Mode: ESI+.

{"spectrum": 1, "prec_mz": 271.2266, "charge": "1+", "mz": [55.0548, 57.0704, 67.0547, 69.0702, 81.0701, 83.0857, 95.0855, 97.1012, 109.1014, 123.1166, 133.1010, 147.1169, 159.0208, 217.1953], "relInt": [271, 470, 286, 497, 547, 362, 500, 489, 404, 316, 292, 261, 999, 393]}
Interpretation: Ion C16H31O3+, likely [M+H]+ of C16H30O3; structure open. Confidence 0.84. Elutes at 4.1 min.

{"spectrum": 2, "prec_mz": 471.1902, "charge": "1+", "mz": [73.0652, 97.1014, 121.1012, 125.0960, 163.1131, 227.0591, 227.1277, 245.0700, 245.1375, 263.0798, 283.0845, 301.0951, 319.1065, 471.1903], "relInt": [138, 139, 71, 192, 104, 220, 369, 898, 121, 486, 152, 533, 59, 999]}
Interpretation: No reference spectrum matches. Formula candidates: C28H27N2O5+, score 0.12. Small ions: 97.1014 C7H13+, 73.0652 C4H9O+. Elutes at 4.0 min.

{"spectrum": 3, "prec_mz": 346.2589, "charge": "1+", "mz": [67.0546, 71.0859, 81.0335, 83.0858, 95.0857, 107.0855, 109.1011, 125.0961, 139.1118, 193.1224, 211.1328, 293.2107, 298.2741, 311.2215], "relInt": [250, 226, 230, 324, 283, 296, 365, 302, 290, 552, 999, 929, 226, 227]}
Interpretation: Ion C18H36NO5+, likely [M+NH4]+ of C18H32O5; structure open. Confidence 0.97. Elutes at 4.1 min.

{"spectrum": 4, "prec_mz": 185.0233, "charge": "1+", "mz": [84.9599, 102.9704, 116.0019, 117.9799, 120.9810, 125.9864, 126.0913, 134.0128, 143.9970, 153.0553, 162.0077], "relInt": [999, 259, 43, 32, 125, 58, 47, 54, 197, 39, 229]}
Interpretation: Probably not a sample metabolite as such: calcium adduct ion, CaC5H9N2O3+. Confidence 0.93. Elutes at 4.0 min.

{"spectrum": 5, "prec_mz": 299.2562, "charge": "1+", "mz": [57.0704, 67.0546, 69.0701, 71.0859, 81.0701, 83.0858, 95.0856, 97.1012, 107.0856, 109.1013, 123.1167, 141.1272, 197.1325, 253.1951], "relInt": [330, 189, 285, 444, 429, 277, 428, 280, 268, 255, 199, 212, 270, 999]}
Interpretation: Composition C18H35O3+; not identified further. Confidence 1.00. Elutes at 4.0 min.
Possible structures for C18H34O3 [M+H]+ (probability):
  FA 18:1+1O, CCCCCCCCC1OC1CCCCCCCC(=O)O 0.11
  10-Oxooctadecanoic acid, CCCCCCCCC(=O)CCCCCCCCC(=O)O 0.04
  not listed 0.85

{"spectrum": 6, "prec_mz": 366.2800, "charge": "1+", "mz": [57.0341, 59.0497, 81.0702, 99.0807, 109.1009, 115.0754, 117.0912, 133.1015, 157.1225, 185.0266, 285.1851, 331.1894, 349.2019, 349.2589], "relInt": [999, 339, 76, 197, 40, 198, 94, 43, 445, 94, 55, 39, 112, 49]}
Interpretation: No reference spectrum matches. Formula: undetermined. Small ions: 81.0702 C6H9+, 59.0497 C3H7O+, 57.0341 C3H5O+. Elutes at 4.1 min.

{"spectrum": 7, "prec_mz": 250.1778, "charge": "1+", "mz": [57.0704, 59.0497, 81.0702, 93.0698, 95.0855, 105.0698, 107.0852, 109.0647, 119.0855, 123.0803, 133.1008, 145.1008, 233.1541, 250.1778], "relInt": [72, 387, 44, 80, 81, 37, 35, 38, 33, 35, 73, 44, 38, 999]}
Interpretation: Tentative composition C13H25NNaO2+. Another ion of the same compound would help confirm this. Confidence 0.84. Elutes at 4.1 min.

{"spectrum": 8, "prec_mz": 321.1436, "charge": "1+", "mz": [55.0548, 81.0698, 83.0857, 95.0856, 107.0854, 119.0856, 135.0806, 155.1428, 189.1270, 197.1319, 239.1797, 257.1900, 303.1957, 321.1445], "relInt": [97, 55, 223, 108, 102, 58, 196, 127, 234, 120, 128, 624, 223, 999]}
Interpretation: Tentative composition C16H21N2O5+. The call may need more than this one scan. Elutes at 4.1 min.

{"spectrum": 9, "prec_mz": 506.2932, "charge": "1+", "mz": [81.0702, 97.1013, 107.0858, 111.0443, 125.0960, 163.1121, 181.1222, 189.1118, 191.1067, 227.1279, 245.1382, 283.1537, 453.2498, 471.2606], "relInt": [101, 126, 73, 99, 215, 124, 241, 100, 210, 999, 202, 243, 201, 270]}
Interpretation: Ion C24H44NO10+, likely [M+NH4]+ of C24H40O10; structure open. Confidence 0.85. Elutes at 4.1 min.

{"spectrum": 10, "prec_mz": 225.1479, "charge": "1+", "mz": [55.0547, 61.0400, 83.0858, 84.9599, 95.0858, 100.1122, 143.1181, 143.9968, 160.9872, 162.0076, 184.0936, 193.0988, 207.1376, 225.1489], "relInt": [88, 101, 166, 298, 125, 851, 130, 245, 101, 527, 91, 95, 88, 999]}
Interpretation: Tentative composition C13H21O3+. Elutes at 4.2 min.

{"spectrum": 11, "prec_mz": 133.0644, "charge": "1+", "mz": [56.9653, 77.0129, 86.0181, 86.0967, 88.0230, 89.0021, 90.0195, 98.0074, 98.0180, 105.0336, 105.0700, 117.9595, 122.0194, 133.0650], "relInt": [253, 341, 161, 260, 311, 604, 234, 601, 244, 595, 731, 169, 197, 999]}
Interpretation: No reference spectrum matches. Formula: undetermined. Neutral losses: CO to 105.0700, C2H4 to 105.0336. Small ions: 105.0700 C8H9+, 86.0967 C5H12N+. Often a marker: 86.0967 (leucine or isoleucine immonium); isomers are possible. Elutes at 4.2 min.

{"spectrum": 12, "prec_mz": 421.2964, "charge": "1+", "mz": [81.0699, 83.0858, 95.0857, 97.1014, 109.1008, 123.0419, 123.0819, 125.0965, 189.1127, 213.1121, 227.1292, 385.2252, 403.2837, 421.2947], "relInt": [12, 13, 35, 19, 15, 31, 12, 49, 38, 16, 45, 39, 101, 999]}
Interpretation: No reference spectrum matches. Formula candidates: C25H41O5+, score 0.67; C26H37N4O+, score 0.33. Small ions: 125.0965 C8H13O+, 97.1014 C7H13+, 95.0857 C7H11+. Elutes at 4.1 min.

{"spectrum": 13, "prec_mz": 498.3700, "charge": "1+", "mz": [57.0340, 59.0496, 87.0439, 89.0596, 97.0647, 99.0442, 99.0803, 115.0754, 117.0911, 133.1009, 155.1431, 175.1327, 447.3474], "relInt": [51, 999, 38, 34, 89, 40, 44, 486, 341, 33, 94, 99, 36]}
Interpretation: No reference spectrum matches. Formula candidates: C28H53NO4P+, score 0.21. Small ions: 59.0496 C3H7O+, 57.0340 C3H5O+. Elutes at 4.0 min.

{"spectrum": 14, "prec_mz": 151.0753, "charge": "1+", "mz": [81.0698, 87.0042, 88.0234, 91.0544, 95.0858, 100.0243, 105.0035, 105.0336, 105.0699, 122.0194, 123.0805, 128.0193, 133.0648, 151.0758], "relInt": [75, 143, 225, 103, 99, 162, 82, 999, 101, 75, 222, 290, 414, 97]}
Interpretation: Ion C9H11O2+, likely [M+H]+ of C9H10O2; structure open. Confidence 0.88. Elutes at 4.0 min.
Possible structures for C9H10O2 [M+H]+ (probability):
  Hydrocinnamic acid, O=C(O)CCc1ccccc1 0.13
  Phenylacetylcarbinol, CC(=O)C(O)c1ccccc1 0.11
  Benzyl acetate, CC(=O)OCc1ccccc1 0.04
  not listed 0.72

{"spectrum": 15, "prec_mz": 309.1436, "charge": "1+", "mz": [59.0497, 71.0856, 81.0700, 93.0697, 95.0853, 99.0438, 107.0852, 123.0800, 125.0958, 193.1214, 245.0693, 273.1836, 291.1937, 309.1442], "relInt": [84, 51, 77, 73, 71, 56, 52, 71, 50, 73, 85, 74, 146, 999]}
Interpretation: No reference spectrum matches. Formula: undetermined. Small ions: 93.0697 C7H9+, 81.0700 C6H9+, 59.0497 C3H7O+. Elutes at 4.0 min.

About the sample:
Organism: Homo sapiens
MS platform: Q Exactive
Study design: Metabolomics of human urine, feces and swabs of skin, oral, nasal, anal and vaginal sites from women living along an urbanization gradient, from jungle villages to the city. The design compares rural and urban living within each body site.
Method: C18 positive ESI, Q Exactive
Project: Amerindians UrbanizationGradient
Tags: feces, urine, skin, urban
